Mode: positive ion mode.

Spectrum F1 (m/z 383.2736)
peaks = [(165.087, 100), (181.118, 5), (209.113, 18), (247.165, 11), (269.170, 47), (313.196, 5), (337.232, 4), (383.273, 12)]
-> Unknown. Eluted at 482 s.

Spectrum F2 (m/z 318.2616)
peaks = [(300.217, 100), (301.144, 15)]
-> Ion formula probably C17H36NO4+. This scan alone may not settle the call. Some main peaks are unassigned, so the spectrum may be mixed. Eluted at 416 s.

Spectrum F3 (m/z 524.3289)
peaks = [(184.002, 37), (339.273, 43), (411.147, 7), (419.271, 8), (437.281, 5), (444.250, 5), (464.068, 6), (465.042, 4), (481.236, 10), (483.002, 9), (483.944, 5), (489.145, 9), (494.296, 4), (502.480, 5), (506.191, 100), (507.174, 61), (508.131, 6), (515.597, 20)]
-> Composition C25H51NO8P+; not identified further. This scan alone may not settle the call. Some main peaks are unassigned, so the spectrum may be mixed. Eluted at 427 s.

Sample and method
Species: Homo sapiens
Mass spectrometer: LTQ Orbitrap Velos
Preparation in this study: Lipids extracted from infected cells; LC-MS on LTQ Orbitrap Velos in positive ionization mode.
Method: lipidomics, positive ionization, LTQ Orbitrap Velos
Strain: 2B4
Material: cells
Dose: MOI 5
Treatment: icSARS-CoV infection
Time: 60 h post-infection
Data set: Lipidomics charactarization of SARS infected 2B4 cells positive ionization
